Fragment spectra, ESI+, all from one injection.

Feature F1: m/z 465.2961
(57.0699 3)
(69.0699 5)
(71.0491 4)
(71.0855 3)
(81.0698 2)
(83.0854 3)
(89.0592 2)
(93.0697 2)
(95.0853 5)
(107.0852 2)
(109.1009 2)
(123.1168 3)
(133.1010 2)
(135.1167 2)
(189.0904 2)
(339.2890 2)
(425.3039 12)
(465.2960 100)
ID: Ion C23H46O7P+, likely [M+H]+ of C23H45O7P; structure open. Class: Glycerophospholipids. A better scan would help confirm this. Eluted at 7.3 min.
Fragment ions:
57.0699: C4H9+
69.0699: C5H9+
71.0491: C4H7O+
71.0855: C5H11+
81.0698: C6H9+
83.0854: C6H11+
89.0592: C4H9O2+
93.0697: C7H9+
95.0853: C7H11+
107.0852: C8H11+
109.1009: C8H13+
123.1168: C9H15+
133.1010: C10H13+
135.1167: C10H15+
189.0904: C12H13O2+
339.2890: C21H39O3+
465.2960: precursor
Candidates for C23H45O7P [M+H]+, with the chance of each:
CCCCCCCCC=CCCCCCCCC(=O)OCC(O)COP(=O)(O)OCC, p=19%
CCCCCCCCC=CCCCCCCCC(=O)OCC(O)COP(=O)(OC)OC, p=4%
none of these, p=77%

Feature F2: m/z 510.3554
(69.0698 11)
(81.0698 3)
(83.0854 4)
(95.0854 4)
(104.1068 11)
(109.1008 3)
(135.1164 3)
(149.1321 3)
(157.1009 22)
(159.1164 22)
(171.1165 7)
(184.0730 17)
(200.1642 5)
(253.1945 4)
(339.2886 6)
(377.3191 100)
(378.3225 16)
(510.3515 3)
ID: Ion C32H48NO4+, likely [M+H]+ of C32H47NO4; structure open. Eluted at 6.7 min.
Fragment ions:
69.0698: C5H9+
83.0854: C6H11+
104.1068: C5H14NO+
157.1009: C12H13+
159.1164: C12H15+
171.1165: C13H15+
184.0730: C9H12O4+•
200.1642: C11H22NO2+
339.2886: C21H39O3+
377.3191: C28H41+
510.3515: precursor

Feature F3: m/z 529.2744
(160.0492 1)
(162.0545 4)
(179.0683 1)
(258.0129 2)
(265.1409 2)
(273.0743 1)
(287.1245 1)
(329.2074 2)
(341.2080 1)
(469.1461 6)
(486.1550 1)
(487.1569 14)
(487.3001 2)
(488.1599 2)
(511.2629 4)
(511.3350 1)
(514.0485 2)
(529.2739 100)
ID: Ion formula probably C28H42NaO8+. A better scan would help confirm this. Eluted at 5.4 min.

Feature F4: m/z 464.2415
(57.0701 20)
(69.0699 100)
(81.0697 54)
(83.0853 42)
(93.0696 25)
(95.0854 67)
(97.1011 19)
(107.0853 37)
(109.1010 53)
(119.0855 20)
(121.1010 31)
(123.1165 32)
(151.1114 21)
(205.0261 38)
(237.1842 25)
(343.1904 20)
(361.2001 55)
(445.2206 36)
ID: Ion formula probably C28H34NO5+. A better scan would help confirm this. Eluted at 6.0 min.
Fragment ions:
57.0701: C4H9+
69.0699: C5H9+
81.0697: C6H9+
83.0853: C6H11+
93.0696: C7H9+
95.0854: C7H11+
97.1011: C7H13+
107.0853: C8H11+
109.1010: C8H13+
119.0855: C9H11+
123.1165: C9H15+
151.1114: C10H15O+
237.1842: C15H25O2+
343.1904: C21H27O4+
361.2001: C21H29O5+

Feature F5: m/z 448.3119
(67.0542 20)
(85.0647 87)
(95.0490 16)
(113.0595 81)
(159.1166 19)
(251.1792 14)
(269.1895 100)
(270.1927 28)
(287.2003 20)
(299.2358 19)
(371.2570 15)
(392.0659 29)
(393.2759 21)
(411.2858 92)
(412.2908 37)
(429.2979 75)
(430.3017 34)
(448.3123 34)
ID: Ion formula probably C27H43O5+. What was isolated is the M+1 isotope of that ion. Eluted at 6.0 min.

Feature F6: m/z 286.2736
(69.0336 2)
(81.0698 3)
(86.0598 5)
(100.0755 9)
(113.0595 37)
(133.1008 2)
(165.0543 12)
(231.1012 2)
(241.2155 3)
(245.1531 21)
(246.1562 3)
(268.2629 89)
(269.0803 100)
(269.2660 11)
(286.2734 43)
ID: The ion is C17H36NO2+. A better scan would help confirm this. Eluted at 5.8 min.

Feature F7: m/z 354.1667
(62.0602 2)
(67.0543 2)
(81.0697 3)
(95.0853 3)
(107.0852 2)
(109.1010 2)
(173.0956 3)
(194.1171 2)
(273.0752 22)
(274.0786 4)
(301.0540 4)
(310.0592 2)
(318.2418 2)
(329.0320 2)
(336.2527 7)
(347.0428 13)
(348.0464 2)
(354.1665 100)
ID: Ion formula probably C19H25NNaO4+. Eluted at 5.4 min.

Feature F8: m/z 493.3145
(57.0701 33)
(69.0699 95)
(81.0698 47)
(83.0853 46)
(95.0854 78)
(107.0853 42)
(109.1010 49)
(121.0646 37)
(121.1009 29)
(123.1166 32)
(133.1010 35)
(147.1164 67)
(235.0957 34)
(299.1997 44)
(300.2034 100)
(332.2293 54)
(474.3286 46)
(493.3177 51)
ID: Ion C28H45O7+, likely [M+H]+ of C28H44O7; structure open. Eluted at 6.8 min.
Fragment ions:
57.0701: C4H9+
69.0699: C5H9+
81.0698: C6H9+
83.0853: C6H11+
95.0854: C7H11+
107.0853: C8H11+
109.1010: C8H13+
121.0646: C8H9O+
123.1166: C9H15+
133.1010: C10H13+
147.1164: C11H15+
235.0957: C13H15O4+
299.1997: C20H27O2+
493.3177: precursor

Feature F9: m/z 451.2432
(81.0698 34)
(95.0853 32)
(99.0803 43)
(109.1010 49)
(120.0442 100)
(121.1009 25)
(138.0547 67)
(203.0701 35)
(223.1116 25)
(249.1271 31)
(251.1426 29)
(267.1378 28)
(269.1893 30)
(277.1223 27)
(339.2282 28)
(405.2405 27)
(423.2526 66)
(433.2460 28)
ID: Low-mass fragments fit 138.0547 C7H8NO2+, 109.1010 C8H13+, 99.0803 C6H11O+, 95.0853 C7H11+, 81.0698 C6H9+. Eluted at 5.9 min.

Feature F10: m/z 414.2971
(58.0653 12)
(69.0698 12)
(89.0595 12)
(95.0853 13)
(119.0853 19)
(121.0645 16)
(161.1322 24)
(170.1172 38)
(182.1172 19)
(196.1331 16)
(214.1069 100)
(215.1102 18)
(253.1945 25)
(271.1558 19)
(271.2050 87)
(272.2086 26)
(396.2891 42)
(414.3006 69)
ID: Ion C26H40NO3+, likely [M+H]+ of C26H39NO3; structure open. Eluted at 7.2 min.
Fragment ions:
58.0653: C3H8N+
69.0698: C5H9+
95.0853: C7H11+
119.0853: C9H11+
121.0645: C8H9O+
161.1322: C12H17+
170.1172: C9H16NO2+
182.1172: C10H16NO2+
196.1331: C11H18NO2+
253.1945: C19H25+
271.1558: C17H21NO2+•
271.2050: C19H27O+
396.2891: C26H38NO2+
414.3006: precursor
Candidates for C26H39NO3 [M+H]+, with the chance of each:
CC=C(C)C1C=CC2CC(C)CC(C)C2C1C(O)=C1C(=O)C(C(C)CC)N(C)C1=O, p=27%
Trichobotrysin E, CC=C(C)C1C(C)=CC2CCCC(C)C2C1C(O)=C1C(=O)C(C(C)CC)N(C)C1=O, p=17%
none of these, p=56%

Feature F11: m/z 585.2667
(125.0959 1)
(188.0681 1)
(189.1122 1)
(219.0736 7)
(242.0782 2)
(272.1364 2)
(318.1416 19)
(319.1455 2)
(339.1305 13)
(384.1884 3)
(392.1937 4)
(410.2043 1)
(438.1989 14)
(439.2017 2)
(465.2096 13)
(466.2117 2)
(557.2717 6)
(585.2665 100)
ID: Ion C31H38N4NaO6+, likely [M+Na]+ of C31H38N4O6; structure open. A better scan would help confirm this. Eluted at 5.8 min.
Fragment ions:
125.0959: C8H13O+
188.0681: C9H11NNaO2+
219.0736: C9H12N2NaO3+
242.0782: C12H13NNaO3+
272.1364: C13H19N3NaO2+
318.1416: C14H21N3NaO4+
339.1305: C17H20N2NaO4+
384.1884: C19H27N3NaO4+
392.1937: C21H27N3NaO3+
410.2043: C21H29N3NaO4+
438.1989: C22H29N3NaO5+
465.2096: C23H30N4NaO5+
557.2717: C30H38N4NaO5+
585.2665: precursor

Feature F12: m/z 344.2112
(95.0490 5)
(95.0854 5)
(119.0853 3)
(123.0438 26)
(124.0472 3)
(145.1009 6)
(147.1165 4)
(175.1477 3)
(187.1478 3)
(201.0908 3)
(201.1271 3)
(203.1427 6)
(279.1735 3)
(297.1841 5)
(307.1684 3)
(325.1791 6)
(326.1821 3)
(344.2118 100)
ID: Low-mass fragments fit 147.1165 C11H15+, 145.1009 C11H13+, 123.0438 C7H7O2+, 119.0853 C9H11+, 95.0854 C7H11+, 95.0490 C6H7O+. Eluted at 5.3 min.

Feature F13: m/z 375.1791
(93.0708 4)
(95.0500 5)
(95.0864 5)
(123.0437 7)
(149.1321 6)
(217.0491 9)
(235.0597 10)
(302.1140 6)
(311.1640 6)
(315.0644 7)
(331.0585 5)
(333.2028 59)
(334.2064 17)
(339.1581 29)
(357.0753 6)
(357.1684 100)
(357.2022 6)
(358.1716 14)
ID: Ion C21H27O6+, likely [M+H]+ of C21H26O6; structure open. A better scan would help confirm this. Eluted at 5.5 min.
Fragment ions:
123.0437: C7H7O2+
149.1321: C11H17+
217.0491: C12H9O4+
235.0597: C12H11O5+
311.1640: C20H23O3+
339.1581: C21H23O4+
357.1684: C21H25O5+
Candidates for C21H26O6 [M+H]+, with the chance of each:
Ganotheaecoloid F, CC1=C(CCC(=CC(=O)c2cc(O)ccc2O)C(=O)O)C(C)(C)C(O)CC1, p=31%
Ganotheaecolumol I, CC(=CCCC(C)=CCCC(=CC(=O)c1cc(O)ccc1O)C(=O)O)CO, p=5%
Cochlearol M, C=C(C)C(O)CCC(C)=CCC=C(CC(=O)c1cc(O)ccc1O)C(=O)O, p=5%
Ganotheaecoloid I, C=C1CCC(O)C(C)(C)C1CCC1=CC(O)(c2cc(O)ccc2O)OC1=O, p=3%
none of these, p=56%

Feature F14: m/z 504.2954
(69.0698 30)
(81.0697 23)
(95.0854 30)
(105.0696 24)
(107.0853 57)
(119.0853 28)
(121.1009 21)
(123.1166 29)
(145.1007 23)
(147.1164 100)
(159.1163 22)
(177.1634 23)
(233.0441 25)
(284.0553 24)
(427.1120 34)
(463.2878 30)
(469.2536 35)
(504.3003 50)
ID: Ion formula probably C28H42NO7+. A better scan would help confirm this. Eluted at 5.4 min.
Fragment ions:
69.0698: C5H9+
81.0697: C6H9+
95.0854: C7H11+
105.0696: C8H9+
107.0853: C8H11+
119.0853: C9H11+
123.1166: C9H15+
145.1007: C11H13+
147.1164: C11H15+
159.1163: C12H15+
177.1634: C13H21+
233.0441: C12H9O5+
504.3003: precursor

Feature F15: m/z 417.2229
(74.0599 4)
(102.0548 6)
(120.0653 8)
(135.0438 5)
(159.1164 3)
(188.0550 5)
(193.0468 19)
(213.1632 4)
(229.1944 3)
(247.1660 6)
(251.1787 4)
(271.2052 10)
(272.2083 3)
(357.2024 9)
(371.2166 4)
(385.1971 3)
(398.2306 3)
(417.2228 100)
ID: Ion formula probably C22H34NaO6+. A better scan would help confirm this. Eluted at 5.5 min.
Fragment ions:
135.0438: C8H7O2+
159.1164: C12H15+
193.0468: C8H10NaO4+
213.1632: C16H21+
229.1944: C17H25+
247.1660: C14H24NaO2+
251.1787: C19H23+
271.2052: C19H27O+
357.2024: C20H30NaO4+
385.1971: C21H30NaO5+
417.2228: precursor

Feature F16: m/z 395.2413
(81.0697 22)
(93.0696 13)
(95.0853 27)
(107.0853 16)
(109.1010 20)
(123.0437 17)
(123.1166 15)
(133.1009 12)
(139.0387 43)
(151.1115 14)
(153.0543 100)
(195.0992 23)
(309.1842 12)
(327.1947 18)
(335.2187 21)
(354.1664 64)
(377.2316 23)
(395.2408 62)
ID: Ion C22H35O6+, likely [M+H]+ of C22H34O6; structure open. Class: Prenol lipids. Eluted at 5.5 min.
Fragment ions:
81.0697: C6H9+
93.0696: C7H9+
95.0853: C7H11+
107.0853: C8H11+
109.1010: C8H13+
123.0437: C7H7O2+
123.1166: C9H15+
133.1009: C10H13+
139.0387: C7H7O3+
151.1115: C10H15O+
153.0543: C8H9O3+
309.1842: C21H25O2+
327.1947: C21H27O3+
377.2316: C22H33O5+
395.2408: precursor

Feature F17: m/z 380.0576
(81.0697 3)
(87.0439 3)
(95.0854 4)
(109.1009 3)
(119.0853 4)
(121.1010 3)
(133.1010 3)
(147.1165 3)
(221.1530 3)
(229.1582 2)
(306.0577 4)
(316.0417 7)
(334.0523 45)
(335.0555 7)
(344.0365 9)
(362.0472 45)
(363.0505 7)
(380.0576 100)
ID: Precursor loses H2O to 362.0472, 2 H2O to 344.0365, CH2O2 to 334.0523, CH2O2 + H2O to 316.0417. Tentative formulas, best first: C14H15NNaO10+ 0.74; C20H14NO5S+ 0.26. Top candidate: [M+Na]+ of C14H15NO10. Assuming C14H15NNaO10+: fragment formulas: 362.0472 C14H13NNaO9+, 334.0523 C13H13NNaO8+, 316.0417 C13H11NNaO7+, 306.0577 C12H13NNaO7+, 133.1010 C10H13+, 119.0853 C9H11+, 109.1009 C8H13+, 95.0854 C7H11+, 87.0439 C4H7O2+, 81.0697 C6H9+. Eluted at 5.5 min.

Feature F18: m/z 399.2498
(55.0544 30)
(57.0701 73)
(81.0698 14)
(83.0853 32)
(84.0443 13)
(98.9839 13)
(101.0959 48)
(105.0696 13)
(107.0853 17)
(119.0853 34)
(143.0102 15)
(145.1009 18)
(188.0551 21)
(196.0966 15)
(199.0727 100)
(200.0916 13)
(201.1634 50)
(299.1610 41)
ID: Tentatively Tri(butoxyethyl)phosphate, CCCCOCCOP(=O)(OCCOCCCC)OCCOCCCC (C18H39O7P, [M+H]+). Eluted at 6.8 min.
Fragment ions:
55.0544: C4H7+
57.0701: C4H9+
81.0698: C6H9+
83.0853: C6H11+
98.9839: H4O4P+
101.0959: C6H13O+
105.0696: C8H9+
107.0853: C8H11+
119.0853: C9H11+
143.0102: C2H8O5P+
145.1009: C11H13+
199.0727: C6H16O5P+
201.1634: C15H21+
299.1610: C12H28O6P+
Candidates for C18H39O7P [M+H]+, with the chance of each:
Tri(butoxyethyl)phosphate, CCCCOCCOP(=O)(OCCOCCCC)OCCOCCCC, p=65%
tris[2-(2-methylpropoxy)ethyl] phosphate, CC(C)COCCOP(=O)(OCCOCC(C)C)OCCOCC(C)C, p=3%
tris(2-butan-2-yloxyethyl) phosphate, CCC(C)OCCOP(=O)(OCCOC(C)CC)OCCOC(C)CC, p=3%
none of these, p=29%

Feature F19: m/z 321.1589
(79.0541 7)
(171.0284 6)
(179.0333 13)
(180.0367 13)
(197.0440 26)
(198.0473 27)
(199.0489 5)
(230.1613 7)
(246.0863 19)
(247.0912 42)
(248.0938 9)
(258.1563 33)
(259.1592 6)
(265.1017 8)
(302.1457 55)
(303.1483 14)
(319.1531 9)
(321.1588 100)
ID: Low-mass fragments fit 79.0541 C6H7+. Eluted at 5.7 min.

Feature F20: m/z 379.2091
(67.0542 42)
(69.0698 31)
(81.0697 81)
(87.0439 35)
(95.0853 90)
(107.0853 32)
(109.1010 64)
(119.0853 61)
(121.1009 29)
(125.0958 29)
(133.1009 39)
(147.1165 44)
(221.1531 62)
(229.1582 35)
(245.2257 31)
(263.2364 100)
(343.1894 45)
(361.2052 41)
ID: Low-mass fragments fit 147.1165 C11H15+, 133.1009 C10H13+, 125.0958 C8H13O+, 119.0853 C9H11+, 109.1010 C8H13+, 107.0853 C8H11+, 95.0853 C7H11+, 87.0439 C4H7O2+, 81.0697 C6H9+, 69.0698 C5H9+, 67.0542 C5H7+. Eluted at 5.4 min.

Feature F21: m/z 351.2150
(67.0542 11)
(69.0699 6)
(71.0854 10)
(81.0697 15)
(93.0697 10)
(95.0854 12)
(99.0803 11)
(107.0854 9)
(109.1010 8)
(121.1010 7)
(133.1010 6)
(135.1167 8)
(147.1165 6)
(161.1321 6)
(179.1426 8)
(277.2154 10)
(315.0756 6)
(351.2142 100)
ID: Ion formula probably C18H32NaO5+. Eluted at 5.5 min.
Fragment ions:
67.0542: C5H7+
69.0699: C5H9+
71.0854: C5H11+
81.0697: C6H9+
93.0697: C7H9+
95.0854: C7H11+
99.0803: C6H11O+
107.0854: C8H11+
109.1010: C8H13+
133.1010: C10H13+
135.1167: C10H15+
147.1165: C11H15+
161.1321: C12H17+
179.1426: C12H19O+
277.2154: C18H29O2+
351.2142: precursor

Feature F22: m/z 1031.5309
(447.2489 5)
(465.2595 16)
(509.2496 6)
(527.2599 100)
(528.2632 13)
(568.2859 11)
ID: Ion formula probably C56H80NaO16+. Some main peaks are unassigned, so the spectrum may be mixed. Eluted at 5.4 min.

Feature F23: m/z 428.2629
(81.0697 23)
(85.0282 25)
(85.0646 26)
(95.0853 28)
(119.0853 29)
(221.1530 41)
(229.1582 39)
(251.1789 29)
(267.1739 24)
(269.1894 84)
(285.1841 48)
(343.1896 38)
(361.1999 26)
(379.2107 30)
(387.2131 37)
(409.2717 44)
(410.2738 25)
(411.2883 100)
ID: Ion C22H38NO7+, likely [M+NH4]+ of C22H34O7; structure open. A better scan would help confirm this. Eluted at 5.3 min.
Fragment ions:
81.0697: C6H9+
85.0282: C4H5O2+
85.0646: C5H9O+
95.0853: C7H11+
119.0853: C9H11+
221.1530: C14H21O2+
229.1582: C16H21O+
251.1789: C19H23+
267.1739: C19H23O+
269.1894: C19H25O+
285.1841: C19H25O2+
343.1896: C21H27O4+
361.1999: C21H29O5+
379.2107: C21H31O6+

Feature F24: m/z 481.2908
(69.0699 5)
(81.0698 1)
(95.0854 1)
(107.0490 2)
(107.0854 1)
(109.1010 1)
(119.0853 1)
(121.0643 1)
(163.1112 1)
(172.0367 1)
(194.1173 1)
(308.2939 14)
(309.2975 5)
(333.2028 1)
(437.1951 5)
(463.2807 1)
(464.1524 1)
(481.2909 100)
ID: Ion formula probably C28H42NaO5+. Another ion of the same compound would help confirm this. Eluted at 6.4 min.

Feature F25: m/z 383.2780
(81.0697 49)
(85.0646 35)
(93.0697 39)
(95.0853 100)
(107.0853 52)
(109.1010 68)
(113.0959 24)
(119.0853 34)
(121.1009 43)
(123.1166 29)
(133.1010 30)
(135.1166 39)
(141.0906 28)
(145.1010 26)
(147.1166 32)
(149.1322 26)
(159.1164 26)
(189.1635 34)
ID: Ion C22H39O5+, likely [M+H]+ of C22H38O5; structure open. Eluted at 5.2 min.
Fragment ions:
81.0697: C6H9+
85.0646: C5H9O+
93.0697: C7H9+
95.0853: C7H11+
107.0853: C8H11+
109.1010: C8H13+
113.0959: C7H13O+
119.0853: C9H11+
123.1166: C9H15+
133.1010: C10H13+
135.1166: C10H15+
141.0906: C8H13O2+
145.1010: C11H13+
147.1166: C11H15+
149.1322: C11H17+
159.1164: C12H15+
189.1635: C14H21+

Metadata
Source: Alternaria
Mass spectrometer: Q Exactive
Preparation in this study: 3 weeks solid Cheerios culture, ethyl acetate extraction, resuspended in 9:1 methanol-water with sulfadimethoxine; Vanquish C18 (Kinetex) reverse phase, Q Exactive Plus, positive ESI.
Material: fungal culture extract
Extract: ethyl acetate
Time: 3 weeks
Method: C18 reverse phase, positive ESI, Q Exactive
Title: Chemical and Genetic Fungal Diversity
